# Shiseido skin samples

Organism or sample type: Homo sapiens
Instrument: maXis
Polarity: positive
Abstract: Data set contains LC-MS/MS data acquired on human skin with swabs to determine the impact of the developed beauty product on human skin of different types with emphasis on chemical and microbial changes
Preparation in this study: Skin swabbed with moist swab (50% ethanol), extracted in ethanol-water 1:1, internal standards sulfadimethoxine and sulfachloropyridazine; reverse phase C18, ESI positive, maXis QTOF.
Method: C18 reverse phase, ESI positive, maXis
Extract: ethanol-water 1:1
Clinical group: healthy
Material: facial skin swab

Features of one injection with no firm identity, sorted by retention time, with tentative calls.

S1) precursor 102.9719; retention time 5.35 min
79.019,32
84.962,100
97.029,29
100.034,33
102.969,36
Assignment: Likely inorganic or metal-containing ion. A better scan would help confirm this. Confidence 0.69.

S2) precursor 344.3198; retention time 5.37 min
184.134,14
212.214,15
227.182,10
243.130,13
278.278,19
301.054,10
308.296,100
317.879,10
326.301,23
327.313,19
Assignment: Ion formula C20H42NO3+; adduct and structure open. A better scan would help confirm this. Confidence 0.94.

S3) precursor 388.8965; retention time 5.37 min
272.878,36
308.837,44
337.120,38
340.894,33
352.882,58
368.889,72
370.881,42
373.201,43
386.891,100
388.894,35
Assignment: Mass differences fit HF to 368.889, CH4S to 340.894.

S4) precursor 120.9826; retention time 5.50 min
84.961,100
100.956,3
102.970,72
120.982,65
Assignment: Likely inorganic or metal-containing ion. A better scan would help confirm this. Confidence 0.58.

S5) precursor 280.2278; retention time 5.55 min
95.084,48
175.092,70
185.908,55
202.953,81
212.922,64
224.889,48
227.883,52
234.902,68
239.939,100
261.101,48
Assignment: Tentative composition C15H31NNaO2+. This ion alone may not settle the call.

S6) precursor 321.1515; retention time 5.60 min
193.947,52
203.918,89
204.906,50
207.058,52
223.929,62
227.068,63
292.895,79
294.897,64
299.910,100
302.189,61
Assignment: No confident match or formula.

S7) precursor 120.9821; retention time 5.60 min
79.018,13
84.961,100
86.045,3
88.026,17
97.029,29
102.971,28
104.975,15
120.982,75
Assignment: Likely calcium adduct ion: CaCH5O4+. A better scan would help confirm this. Confidence 0.78.

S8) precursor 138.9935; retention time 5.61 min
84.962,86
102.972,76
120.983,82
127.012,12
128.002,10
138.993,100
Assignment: Likely calcium adduct ion: CaCH7O5+. Confidence 0.79.

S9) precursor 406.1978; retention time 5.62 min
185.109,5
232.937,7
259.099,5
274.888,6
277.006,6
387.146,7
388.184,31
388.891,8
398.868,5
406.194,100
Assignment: Tentative formulas, best first: C20H28N3O6+ 0.16; C21H26F2N3O3+ 0.13.

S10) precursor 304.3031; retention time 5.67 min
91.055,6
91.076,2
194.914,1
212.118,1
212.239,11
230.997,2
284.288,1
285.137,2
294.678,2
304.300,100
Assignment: Assigned ions: 212.239 C14H30N+, 91.055 C7H7+. Tentative composition C21H38N+. Likely class: Benzene and substituted derivatives. Confidence 0.76.

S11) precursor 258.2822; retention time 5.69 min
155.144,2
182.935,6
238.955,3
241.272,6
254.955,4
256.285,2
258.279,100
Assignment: Tentative composition C16H36NO+. A better scan would help confirm this.

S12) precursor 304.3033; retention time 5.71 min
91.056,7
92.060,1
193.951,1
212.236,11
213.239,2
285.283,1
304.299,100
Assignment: Ion formula C21H38N+; adduct and structure open. Likely class: Benzene and substituted derivatives. A better scan would help confirm this. Confidence 0.96.

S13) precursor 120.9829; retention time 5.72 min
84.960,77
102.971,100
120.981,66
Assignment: Likely inorganic or metal-containing ion. A better scan would help confirm this. Confidence 0.78.

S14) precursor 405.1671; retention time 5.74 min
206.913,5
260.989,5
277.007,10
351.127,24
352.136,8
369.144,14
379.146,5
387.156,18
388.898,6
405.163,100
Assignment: Mass differences fit H2O to 387.156, 2 H2O to 369.144.

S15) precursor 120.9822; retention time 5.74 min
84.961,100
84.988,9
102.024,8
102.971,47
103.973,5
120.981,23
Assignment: Likely calcium adduct ion: CaCH5O4+. A better scan would help confirm this. Confidence 0.75.
